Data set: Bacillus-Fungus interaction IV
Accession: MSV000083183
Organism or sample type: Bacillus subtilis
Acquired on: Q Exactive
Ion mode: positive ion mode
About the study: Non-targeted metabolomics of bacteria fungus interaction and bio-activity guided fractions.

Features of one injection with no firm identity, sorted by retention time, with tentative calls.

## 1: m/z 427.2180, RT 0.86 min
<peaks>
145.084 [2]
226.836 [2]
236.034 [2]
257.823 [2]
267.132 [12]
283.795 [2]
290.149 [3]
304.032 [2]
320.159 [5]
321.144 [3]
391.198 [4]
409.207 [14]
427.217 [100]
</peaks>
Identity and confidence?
Ranked ion formulas (unconfirmed): C19H31N4O7+ 0.11. Mass differences fit H2O to 409.207, 2 H2O to 391.198.

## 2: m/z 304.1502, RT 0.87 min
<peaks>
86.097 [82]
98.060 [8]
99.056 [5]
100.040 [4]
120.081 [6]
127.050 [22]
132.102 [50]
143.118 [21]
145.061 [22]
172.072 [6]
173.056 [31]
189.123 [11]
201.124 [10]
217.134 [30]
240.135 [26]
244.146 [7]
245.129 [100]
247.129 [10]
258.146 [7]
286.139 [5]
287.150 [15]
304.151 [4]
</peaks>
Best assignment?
Ion C12H22N3O6+, likely [M+H]+ of C12H21N3O6; structure open. Likely class: Polypeptides. Confidence 0.96.
Peaks: 86.097 C5H12N+ | 98.060 C5H8NO+ | 99.056 C4H7N2O+ | 100.040 C4H6NO2+ | 120.081 C8H10N+ | 127.050 C5H7N2O2+ | 132.102 C6H14NO2+ | 143.118 C7H15N2O+ | 145.061 C5H9N2O3+ | 172.072 C6H10N3O3+ | 173.056 C6H9N2O4+ | 189.123 C8H17N2O3+ | 201.124 C9H17N2O3+ | 240.135 C11H18N3O3+ | 247.129 C10H19N2O5+ | 258.146 C11H20N3O4+ | 286.139 C12H20N3O5+ | 304.151 precursor
Ranked candidates for C12H21N3O6 [M+H]+: Asp-Gly-Leu, CC(C)CC(NC(=O)CNC(=O)C(N)CC(=O)O)C(=O)O, p=16% | Asp-Gly-Ile, CCC(C)C(NC(=O)CNC(=O)C(N)CC(=O)O)C(=O)O, p=9% | something else, p=75%

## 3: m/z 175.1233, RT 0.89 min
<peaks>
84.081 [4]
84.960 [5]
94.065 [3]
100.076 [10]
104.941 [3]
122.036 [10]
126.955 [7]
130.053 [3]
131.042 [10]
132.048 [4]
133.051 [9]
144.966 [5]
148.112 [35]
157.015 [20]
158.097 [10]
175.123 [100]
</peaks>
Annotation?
Composition C11H15N2+; not identified further.

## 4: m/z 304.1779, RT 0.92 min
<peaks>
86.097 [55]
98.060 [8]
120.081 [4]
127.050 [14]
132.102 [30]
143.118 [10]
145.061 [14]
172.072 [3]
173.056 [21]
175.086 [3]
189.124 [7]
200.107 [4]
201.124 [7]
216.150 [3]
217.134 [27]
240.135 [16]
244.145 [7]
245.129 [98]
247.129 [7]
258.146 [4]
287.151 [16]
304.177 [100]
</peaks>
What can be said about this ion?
[M+H]+ of C15H21N5O2; probably N=C(N)NCCCC1NC(=O)C(Cc2ccccc2)NC1=O or a near isomer. Likely class: Carboxylic acids and derivatives. Confidence 0.72.
Peaks: 86.097 C5H12N+ | 98.060 C5H8NO+ | 120.081 C8H10N+ | 127.050 C5H7N2O2+ | 132.102 C6H14NO2+ | 143.118 C7H15N2O+ | 217.134 C13H17N2O+ | 244.145 C14H18N3O+ | 245.129 C14H17N2O2+ | 287.151 C15H19N4O2+ | 304.177 precursor
Ranked candidates for C15H21N5O2 [M+H]+: N=C(N)NCCCC1NC(=O)C(Cc2ccccc2)NC1=O, p=72% | something else, p=28%

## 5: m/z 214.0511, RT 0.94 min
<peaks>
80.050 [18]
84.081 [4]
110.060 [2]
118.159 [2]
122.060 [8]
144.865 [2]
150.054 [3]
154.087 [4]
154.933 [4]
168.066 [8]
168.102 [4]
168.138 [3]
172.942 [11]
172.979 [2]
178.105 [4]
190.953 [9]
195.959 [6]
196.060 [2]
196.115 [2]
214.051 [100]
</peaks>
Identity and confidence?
Composition C7H13NNaO3S+; not identified further. Another ion of the same compound would help confirm this.

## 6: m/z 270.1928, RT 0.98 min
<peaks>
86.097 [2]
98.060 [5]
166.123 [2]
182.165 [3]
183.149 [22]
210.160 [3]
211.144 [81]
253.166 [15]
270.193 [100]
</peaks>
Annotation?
[M+H]+ of C12H23N5O2; a weak lead is cyclo(L-Leu-Arg), CC(C)CC1NC(=O)C(CCCNC(=N)N)NC1=O or something close to it. Likely class: Carboxylic acids and derivatives. Confidence 0.51.
Peaks: 98.060 C5H8NO+ | 183.149 C10H19N2O+ | 211.144 C11H19N2O2+ | 253.166 C12H21N4O2+ | 270.193 precursor
Ranked candidates for C12H23N5O2 [M+H]+: cyclo(L-Leu-Arg), CC(C)CC1NC(=O)C(CCCNC(=N)N)NC1=O, p=36% | CCC(C)C1NC(=O)C(CCCNC(=N)N)NC1=O (in silico), p=8% | something else, p=56%

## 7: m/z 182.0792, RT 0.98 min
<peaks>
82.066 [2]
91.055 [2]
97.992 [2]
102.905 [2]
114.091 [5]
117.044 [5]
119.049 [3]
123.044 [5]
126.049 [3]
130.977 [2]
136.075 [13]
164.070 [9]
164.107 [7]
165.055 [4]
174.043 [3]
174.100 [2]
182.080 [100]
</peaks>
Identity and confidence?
Ion formula probably C7H13NNaO3+. This scan alone may not settle the call.

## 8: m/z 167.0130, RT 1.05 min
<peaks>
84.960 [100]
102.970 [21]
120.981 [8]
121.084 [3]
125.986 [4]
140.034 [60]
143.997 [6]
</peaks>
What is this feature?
Likely calcium adduct ion: CaC5H7N2O2+. This scan alone may not settle the call. Confidence 0.84.

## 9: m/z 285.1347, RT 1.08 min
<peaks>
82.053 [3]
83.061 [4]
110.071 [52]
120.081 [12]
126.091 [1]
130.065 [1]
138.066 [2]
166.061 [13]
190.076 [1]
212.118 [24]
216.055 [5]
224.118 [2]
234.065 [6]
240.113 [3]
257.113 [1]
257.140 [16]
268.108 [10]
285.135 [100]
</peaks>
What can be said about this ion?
[M+H]+ of C15H16N4O2; probably CYCLO(-HIS-PHE), O=C1NC(Cc2cnc[nH]2)C(=O)NC1Cc1ccccc1 or a near isomer. Likely class: Carboxylic acids and derivatives. Confidence 0.70.
Peaks: 83.061 C4H7N2+ | 110.071 C5H8N3+ | 120.081 C8H10N+ | 138.066 C6H8N3O+ | 166.061 C7H8N3O2+ | 212.118 C13H14N3+ | 240.113 C14H14N3O+ | 257.140 C14H17N4O+ | 268.108 C15H14N3O2+ | 285.135 precursor
Ranked candidates: CYCLO(-HIS-PHE), O=C1NC(Cc2cnc[nH]2)C(=O)NC1Cc1ccccc1 as [M+H]+, p=70% | Phe-his, NC(Cc1ccccc1)C(=O)NC(Cc1cnc[nH]1)C(=O)O as [M+H-H2O]+, p=9% | something else, p=21%

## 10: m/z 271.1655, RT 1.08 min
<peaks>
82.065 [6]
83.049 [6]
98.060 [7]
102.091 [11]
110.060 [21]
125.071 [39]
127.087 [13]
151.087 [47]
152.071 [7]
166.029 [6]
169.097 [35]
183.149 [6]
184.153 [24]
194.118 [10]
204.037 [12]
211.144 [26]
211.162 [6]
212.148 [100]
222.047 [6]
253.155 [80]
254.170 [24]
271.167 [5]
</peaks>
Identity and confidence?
Composition C13H23N2O4+; not identified further. Confidence 1.00.
Peaks: 82.065 C5H8N+ | 83.049 C5H7O+ | 98.060 C5H8NO+ | 102.091 C5H12NO+ | 110.060 C6H8NO+ | 125.071 C6H9N2O+ | 127.087 C6H11N2O+ | 151.087 C8H11N2O+ | 152.071 C8H10NO2+ | 169.097 C8H13N2O2+ | 183.149 C10H19N2O+ | 194.118 C11H16NO2+ | 211.144 C11H19N2O2+ | 253.155 C13H21N2O3+ | 271.167 precursor

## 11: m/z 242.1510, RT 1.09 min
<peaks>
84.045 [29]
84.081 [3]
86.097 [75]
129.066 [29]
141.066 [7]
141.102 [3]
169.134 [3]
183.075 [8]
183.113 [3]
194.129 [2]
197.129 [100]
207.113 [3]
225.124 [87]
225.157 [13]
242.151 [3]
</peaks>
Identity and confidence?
[M+H]+ of C11H19N3O3; a weak lead is CC(C)CC1NC(=O)C(CCC(N)=O)NC1=O or something close to it. Likely class: Carboxylic acids and derivatives. Confidence 0.63.
Peaks: 84.045 C4H6NO+ | 86.097 C5H12N+ | 129.066 C5H9N2O2+ | 141.066 C6H9N2O2+ | 197.129 C10H17N2O2+ | 225.124 C11H17N2O3+ | 242.151 precursor
Ranked candidates for C11H19N3O3 [M+H]+: CC(C)CC1NC(=O)C(CCC(N)=O)NC1=O, p=63% | 3-(5-butan-2-yl-3,6-dioxopiperazin-2-yl)propanamide, CCC(C)C1NC(=O)C(CCC(N)=O)NC1=O (in silico), p=3% | something else, p=34%

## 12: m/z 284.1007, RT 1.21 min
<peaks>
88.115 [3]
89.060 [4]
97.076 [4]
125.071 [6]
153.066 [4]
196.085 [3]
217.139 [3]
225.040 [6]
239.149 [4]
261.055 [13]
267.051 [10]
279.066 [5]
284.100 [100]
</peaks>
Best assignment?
Composition C13H15N3NaO3+; not identified further. Another ion of the same compound would help confirm this.

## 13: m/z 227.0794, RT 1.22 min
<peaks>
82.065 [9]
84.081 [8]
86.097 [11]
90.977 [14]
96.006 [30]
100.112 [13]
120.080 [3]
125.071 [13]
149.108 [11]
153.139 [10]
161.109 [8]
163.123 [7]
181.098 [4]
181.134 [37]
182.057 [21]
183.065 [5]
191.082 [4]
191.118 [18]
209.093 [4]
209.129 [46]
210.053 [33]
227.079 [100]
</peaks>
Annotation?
Composition C11H12N2NaO2+; not identified further.

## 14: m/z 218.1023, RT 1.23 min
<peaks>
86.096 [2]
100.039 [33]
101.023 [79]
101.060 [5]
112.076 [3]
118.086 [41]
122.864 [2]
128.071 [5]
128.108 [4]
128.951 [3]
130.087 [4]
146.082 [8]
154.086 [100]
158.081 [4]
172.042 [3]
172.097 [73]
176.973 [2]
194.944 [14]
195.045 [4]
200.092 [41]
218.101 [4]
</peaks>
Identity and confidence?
[M+H]+ of C9H15NO5, probably 2-(3-carboxypropanoylamino)-3-methylbutanoic acid, CC(C)C(NC(=O)CCC(=O)O)C(=O)O. Likely class: Carboxylic acids and derivatives. Confidence 0.72.
Peaks: 100.039 C4H6NO2+ | 101.023 C4H5O3+ (*C(=O)CCC(=O)O) | 101.060 C5H9O2+ (*C(C(=O)O)C(C)C) | 118.086 C5H12NO2+ (*NC(C(=O)O)C(C)C) | 128.071 C6H10NO2+ | 128.108 C7H14NO+ | 146.082 C6H12NO3+ (*C(=O)NC(C(=O)O)C(C)C) | 154.086 C8H12NO2+ | 172.097 C8H14NO3+ | 200.092 C9H14NO4+ | 218.101 precursor
Ranked candidates for C9H15NO5 [M+H]+: 2-(3-carboxypropanoylamino)-3-methylbutanoic acid, CC(C)C(NC(=O)CCC(=O)O)C(=O)O, p=72% | something else, p=28%

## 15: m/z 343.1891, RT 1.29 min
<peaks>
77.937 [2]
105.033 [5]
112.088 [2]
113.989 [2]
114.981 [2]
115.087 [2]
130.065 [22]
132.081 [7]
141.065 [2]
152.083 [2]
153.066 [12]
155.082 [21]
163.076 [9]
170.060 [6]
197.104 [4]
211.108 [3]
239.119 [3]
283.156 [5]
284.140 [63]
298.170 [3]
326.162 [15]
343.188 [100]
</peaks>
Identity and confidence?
[M+H]+ of C17H22N6O2; a weak lead is NC(N)=NCCCC1NC(=O)C(Cc2c[nH]c3ccccc23)NC1=O or something close to it. Likely class: Indoles and derivatives. Confidence 0.55.
Peaks: 105.033 C7H5O+ | 130.065 C9H8N+ | 132.081 C9H10N+ | 153.066 C7H9N2O2+ | 155.082 C7H11N2O2+ | 163.076 C10H11O2+ | 170.060 C11H8NO+ | 197.104 C8H13N4O2+ | 239.119 C15H15N2O+ | 283.156 C16H19N4O+ | 284.140 C16H18N3O2+ | 326.162 C17H20N5O2+ | 343.188 precursor
Ranked candidates for C17H22N6O2 [M+H]+: NC(N)=NCCCC1NC(=O)C(Cc2c[nH]c3ccccc23)NC1=O, p=55% | something else, p=45%

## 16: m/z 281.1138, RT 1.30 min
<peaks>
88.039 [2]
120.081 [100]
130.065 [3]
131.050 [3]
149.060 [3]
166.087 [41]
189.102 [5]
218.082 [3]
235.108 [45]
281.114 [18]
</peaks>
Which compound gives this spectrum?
Tentatively beta-aspartyl-phenylalanine, NC(CC(=O)NC(Cc1ccccc1)C(=O)O)C(=O)O (C13H16N2O5, [M+H]+). Confidence 0.60.
Peaks: 120.081 C8H10N+ | 166.087 C9H12NO2+ | 189.102 C11H13N2O+ | 235.108 C12H15N2O3+ | 281.114 precursor
Ranked candidates for C13H16N2O5 [M+H]+: beta-aspartyl-phenylalanine, NC(CC(=O)NC(Cc1ccccc1)C(=O)O)C(=O)O, p=60% | Asp-Phe, NC(CC(=O)O)C(=O)NC(Cc1ccccc1)C(=O)O, p=5% | something else, p=35%

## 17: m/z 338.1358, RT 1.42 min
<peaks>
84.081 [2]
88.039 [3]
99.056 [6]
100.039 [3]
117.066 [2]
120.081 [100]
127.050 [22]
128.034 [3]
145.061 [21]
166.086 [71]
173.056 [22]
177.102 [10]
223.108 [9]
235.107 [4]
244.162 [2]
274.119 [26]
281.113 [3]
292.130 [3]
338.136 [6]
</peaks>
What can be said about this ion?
[M+H]+ of C15H19N3O6; a weak lead is Asp-Gly-Phe, NC(CC(=O)O)C(=O)NCC(=O)NC(Cc1ccccc1)C(=O)O or something close to it. Confidence 0.63.
Peaks: 99.056 C4H7N2O+ | 120.081 C8H10N+ | 127.050 C5H7N2O2+ | 145.061 C5H9N2O3+ | 166.086 C9H12NO2+ | 173.056 C6H9N2O4+ | 177.102 C10H13N2O+ | 223.108 C11H15N2O3+ | 235.107 C12H15N2O3+ | 274.119 C14H16N3O3+ | 338.136 precursor
Ranked candidates for C15H19N3O6 [M+H]+: Asp-Gly-Phe, NC(CC(=O)O)C(=O)NCC(=O)NC(Cc1ccccc1)C(=O)O, p=63% | something else, p=37%

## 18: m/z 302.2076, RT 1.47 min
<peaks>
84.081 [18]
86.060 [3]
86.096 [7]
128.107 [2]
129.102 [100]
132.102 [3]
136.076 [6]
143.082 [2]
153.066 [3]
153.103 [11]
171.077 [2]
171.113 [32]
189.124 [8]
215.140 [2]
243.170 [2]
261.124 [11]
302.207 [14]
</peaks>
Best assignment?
Ion C14H28N3O4+, likely [M+H]+ of C14H27N3O4; structure open. Likely class: Carboxylic acids and derivatives. Confidence 0.99.
Peaks: 84.081 C5H10N+ | 86.096 C5H12N+ | 129.102 C6H13N2O+ | 136.076 C8H10NO+ | 153.103 C8H13N2O+ | 171.113 C8H15N2O2+ | 189.124 C8H17N2O3+ | 302.207 precursor
Ranked candidates for C14H27N3O4 [M+H]+: CC(=O)NC(CCCCN)C(=O)NC(CC(C)C)C(=O)O (in silico), p=8% | CCC(C)C(NC(=O)C(CCCCN)NC(C)=O)C(=O)O (in silico), p=3% | something else, p=89%

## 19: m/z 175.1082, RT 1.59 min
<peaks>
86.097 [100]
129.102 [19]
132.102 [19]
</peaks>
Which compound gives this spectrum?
[M+H]+ of C7H14N2O3; a weak lead is 2-(carbamoylamino)-3-methylpentanoic acid, CCC(C)C(NC(N)=O)C(=O)O or something close to it. Likely class: Carboxylic acids and derivatives. Confidence 0.51.
Peaks: 86.097 C5H12N+ | 129.102 C6H13N2O+ | 132.102 C6H14NO2+
Ranked candidates for C7H14N2O3 [M+H]+: 2-(carbamoylamino)-3-methylpentanoic acid, CCC(C)C(NC(N)=O)C(=O)O, p=40% | CC(C)CC(NC(N)=O)C(=O)O, p=4% | something else, p=56%

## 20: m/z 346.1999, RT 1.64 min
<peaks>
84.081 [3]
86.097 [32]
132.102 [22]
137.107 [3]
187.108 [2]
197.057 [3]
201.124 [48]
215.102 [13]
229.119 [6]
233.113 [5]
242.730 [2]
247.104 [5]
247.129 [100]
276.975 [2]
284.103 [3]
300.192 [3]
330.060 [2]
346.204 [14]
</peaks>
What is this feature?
Ion formula probably C15H28N3O6+. Confidence 0.79.
Peaks: 86.097 C5H12N+ | 132.102 C6H14NO2+ | 201.124 C9H17N2O3+ | 215.102 C9H15N2O4+ | 229.119 C10H17N2O4+ | 233.113 C9H17N2O5+ | 247.129 C10H19N2O5+
Ranked candidates for C15H27N3O6 [M+H]+: Leu-Asp-Val, CC(C)CC(N)C(=O)NC(CC(=O)O)C(=O)NC(C(=O)O)C(C)C, p=4% | Ile-Asp-Val, CCC(C)C(N)C(=O)NC(CC(=O)O)C(=O)NC(C(=O)O)C(C)C, p=4% | Val-Asp-Ile, CCC(C)C(NC(=O)C(CC(=O)O)NC(=O)C(N)C(C)C)C(=O)O, p=4% | Val-Asp-Leu, CC(C)CC(NC(=O)C(CC(=O)O)NC(=O)C(N)C(C)C)C(=O)O, p=3% | something else, p=85%

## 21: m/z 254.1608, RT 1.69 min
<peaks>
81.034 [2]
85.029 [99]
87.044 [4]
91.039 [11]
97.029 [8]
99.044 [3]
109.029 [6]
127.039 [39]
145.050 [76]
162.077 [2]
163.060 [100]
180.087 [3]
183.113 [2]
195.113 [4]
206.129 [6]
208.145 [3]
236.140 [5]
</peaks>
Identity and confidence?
Ion C10H24NO6+, likely [M+NH4]+ of C10H20O6; structure open. Some main peaks are unassigned, so the spectrum may be mixed.

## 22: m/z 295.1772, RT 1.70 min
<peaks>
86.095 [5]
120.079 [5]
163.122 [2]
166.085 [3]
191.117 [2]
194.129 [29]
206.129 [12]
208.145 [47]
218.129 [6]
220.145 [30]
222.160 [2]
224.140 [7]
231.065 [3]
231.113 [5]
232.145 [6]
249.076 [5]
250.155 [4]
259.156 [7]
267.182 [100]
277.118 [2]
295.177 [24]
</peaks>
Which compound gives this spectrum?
Ion formula probably C14H23N4O3+. Confidence 0.74.
Peaks: 194.129 C10H16N3O+ | 206.129 C11H16N3O+ | 208.145 C11H18N3O+ | 218.129 C12H16N3O+ | 220.145 C12H18N3O+ | 224.140 C11H18N3O2+ | 231.113 C13H15N2O2+ | 232.145 C13H18N3O+ | 250.155 C13H20N3O2+ | 259.156 C14H19N4O+ | 267.182 C13H23N4O2+ | 295.177 precursor
